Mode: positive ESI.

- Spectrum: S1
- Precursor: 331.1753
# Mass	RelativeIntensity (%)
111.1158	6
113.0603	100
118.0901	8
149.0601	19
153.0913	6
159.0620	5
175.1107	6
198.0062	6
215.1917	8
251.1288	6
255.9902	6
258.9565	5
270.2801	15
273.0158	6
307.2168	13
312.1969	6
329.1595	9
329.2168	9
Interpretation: Tentative composition C16H27O7+. Eluted at 180 s.
Assigned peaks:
113.0603 C6H9O2+
149.0601 C9H9O2+
153.0913 C9H13O2+
251.1288 C14H19O4+ loss of C2H8O3
Candidates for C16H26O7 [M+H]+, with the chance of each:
39% Tetraethylene glycol dimethacrylate, C=C(C)C(=O)OCCOCCOCCOCCOC(=O)C(=C)C
61% other

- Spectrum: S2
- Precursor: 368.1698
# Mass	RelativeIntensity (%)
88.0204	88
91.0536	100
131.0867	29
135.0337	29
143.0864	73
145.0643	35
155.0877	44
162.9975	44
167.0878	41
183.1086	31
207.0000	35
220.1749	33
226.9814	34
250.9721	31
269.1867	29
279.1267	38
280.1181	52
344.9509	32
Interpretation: By mass alone: 143.0864 C11H11+, 131.0867 C10H11+, 91.0536 C7H7+. Eluted at 182 s.

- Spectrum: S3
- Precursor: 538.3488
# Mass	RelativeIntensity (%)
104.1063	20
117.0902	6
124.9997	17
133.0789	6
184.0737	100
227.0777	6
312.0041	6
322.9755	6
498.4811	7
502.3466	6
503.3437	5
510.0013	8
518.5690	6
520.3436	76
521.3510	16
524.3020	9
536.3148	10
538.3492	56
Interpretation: Likely the lipid LPC 18:1;O (C26H52NO8P, [M+H]+). Eluted at 187 s.
Assigned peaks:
104.1063 C5H14NO+
124.9997 C2H6O4P+
184.0737 C5H15NO4P+
520.3436 C26H51NO7P+ loss of H2O
538.3492 C26H53NO8P+ (precursor)

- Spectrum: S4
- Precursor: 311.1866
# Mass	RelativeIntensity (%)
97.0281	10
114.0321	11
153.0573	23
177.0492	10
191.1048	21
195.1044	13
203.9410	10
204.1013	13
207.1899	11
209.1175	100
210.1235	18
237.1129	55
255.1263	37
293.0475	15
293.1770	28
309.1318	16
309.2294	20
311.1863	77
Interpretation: Tentative composition C17H27O5+. Eluted at 187 s.
Assigned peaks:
97.0281 C5H5O2+
209.1175 C12H17O3+
237.1129 C13H17O4+ loss of C4H10O
293.1770 C17H25O4+ loss of H2O
311.1863 C17H27O5+ (precursor)

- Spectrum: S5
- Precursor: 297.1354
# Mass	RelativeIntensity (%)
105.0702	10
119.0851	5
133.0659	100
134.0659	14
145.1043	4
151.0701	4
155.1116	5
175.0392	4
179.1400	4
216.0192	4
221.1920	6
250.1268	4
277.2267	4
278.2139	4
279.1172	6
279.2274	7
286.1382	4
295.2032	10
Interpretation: By mass alone: 119.0851 C9H11+, 105.0702 C8H9+. Eluted at 188 s.

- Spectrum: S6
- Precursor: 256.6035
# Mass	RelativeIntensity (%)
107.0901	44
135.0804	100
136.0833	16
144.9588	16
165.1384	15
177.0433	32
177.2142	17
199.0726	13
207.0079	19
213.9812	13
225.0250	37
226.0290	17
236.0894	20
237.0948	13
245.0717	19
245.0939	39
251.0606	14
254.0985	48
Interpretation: Not annotated. Eluted at 202 s.

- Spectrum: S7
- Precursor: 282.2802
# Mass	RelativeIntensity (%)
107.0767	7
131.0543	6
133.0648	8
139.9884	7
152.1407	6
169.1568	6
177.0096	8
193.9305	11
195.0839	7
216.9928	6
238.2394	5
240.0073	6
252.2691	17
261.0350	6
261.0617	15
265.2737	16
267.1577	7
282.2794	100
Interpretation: Likely formula C18H35NO ([M+H]+, ion C18H36NO+). Eluted at 214 s.

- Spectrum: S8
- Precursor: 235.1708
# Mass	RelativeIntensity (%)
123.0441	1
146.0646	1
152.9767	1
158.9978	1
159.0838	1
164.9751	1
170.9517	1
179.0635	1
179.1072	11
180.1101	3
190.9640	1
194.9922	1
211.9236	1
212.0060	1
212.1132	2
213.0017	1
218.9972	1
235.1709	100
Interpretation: Likely 3,5-Ditert-butyl-4-hydroxybenzaldehyde, CC(C)(C)c1cc(C=O)cc(C(C)(C)C)c1O (C15H22O2, [M+H]+). A better scan would help confirm this. Eluted at 251 s.
Assigned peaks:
123.0441 C7H7O2+
179.1072 C11H15O2+ from *c1cc(C=O)cc(C(C)(C)C)c1O
235.1709 C15H23O2+ (precursor)
Candidates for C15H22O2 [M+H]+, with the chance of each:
84% 3,5-Ditert-butyl-4-hydroxybenzaldehyde, CC(C)(C)c1cc(C=O)cc(C(C)(C)C)c1O
4% 3,5-Di-tert-butylsalicylaldehyde, CC(C)(C)c1cc(C=O)c(O)c(C(C)(C)C)c1
12% other

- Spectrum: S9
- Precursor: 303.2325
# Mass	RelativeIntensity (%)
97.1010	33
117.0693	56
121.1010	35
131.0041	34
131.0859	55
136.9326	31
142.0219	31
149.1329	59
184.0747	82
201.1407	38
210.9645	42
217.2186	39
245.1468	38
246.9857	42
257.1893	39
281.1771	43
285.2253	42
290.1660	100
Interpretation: Losses from the precursor: C2H6O to 257.1893. By mass alone: 149.1329 C11H17+, 131.0859 C10H11+, 121.1010 C9H13+, 117.0693 C9H9+, 97.1010 C7H13+. Eluted at 259 s.

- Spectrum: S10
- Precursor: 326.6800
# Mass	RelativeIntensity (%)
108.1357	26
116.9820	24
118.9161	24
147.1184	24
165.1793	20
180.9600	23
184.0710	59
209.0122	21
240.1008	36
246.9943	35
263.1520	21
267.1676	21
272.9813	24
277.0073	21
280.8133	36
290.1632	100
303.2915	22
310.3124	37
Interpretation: Unknown. Eluted at 262 s.

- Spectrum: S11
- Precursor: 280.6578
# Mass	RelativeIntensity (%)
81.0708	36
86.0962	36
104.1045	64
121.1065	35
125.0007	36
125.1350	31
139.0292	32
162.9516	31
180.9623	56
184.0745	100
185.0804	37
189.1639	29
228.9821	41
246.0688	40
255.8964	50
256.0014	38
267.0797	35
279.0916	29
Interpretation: Unknown. Eluted at 263 s.

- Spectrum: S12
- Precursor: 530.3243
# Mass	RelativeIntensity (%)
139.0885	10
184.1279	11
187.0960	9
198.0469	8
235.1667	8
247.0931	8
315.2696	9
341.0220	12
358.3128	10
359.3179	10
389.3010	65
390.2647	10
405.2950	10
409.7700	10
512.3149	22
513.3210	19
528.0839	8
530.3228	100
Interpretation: Tentative composition C27H49NO7P+. Eluted at 267 s.

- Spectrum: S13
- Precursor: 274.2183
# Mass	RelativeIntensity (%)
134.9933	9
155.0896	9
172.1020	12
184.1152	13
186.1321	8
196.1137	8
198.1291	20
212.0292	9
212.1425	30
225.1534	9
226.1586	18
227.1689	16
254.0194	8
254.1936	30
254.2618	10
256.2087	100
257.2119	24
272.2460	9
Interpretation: Tentative composition C18H28NO+. A better scan would help confirm this. Eluted at 269 s.

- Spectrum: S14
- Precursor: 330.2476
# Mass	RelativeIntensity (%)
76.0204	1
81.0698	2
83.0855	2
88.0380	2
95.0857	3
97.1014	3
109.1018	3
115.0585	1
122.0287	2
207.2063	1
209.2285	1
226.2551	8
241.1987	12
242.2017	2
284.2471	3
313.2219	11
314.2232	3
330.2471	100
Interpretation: Tentative composition C18H36NO2S+. A better scan would help confirm this. Eluted at 286 s.
Assigned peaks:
81.0698 C6H9+
83.0855 C6H11+
95.0857 C7H11+
97.1014 C7H13+
109.1018 C8H13+
115.0585 C6H11S+
241.1987 C15H29S+ loss of C3H7NO2
313.2219 C18H33O2S+ loss of NH3
330.2471 C18H36NO2S+ (precursor)

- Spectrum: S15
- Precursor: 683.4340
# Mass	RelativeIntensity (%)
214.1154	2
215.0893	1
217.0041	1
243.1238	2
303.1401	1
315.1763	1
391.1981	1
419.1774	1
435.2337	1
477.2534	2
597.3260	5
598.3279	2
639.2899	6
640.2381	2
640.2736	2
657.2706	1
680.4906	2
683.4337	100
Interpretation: Tentative composition C35H64NaO11+. Another ion of the same compound would help confirm this. Eluted at 295 s.

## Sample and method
Organism: Mus musculus
Instrument: Bruker impact HD (Q-TOF)
Preparation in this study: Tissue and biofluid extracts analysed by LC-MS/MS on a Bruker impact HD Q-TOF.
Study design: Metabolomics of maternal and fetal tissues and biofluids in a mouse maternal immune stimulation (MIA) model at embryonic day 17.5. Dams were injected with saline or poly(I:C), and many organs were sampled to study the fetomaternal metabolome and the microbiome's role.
Material: maternal brain
Time: embryonic day 17.5
Treatment: poly(I:C) (maternal immune stimulation)
Study: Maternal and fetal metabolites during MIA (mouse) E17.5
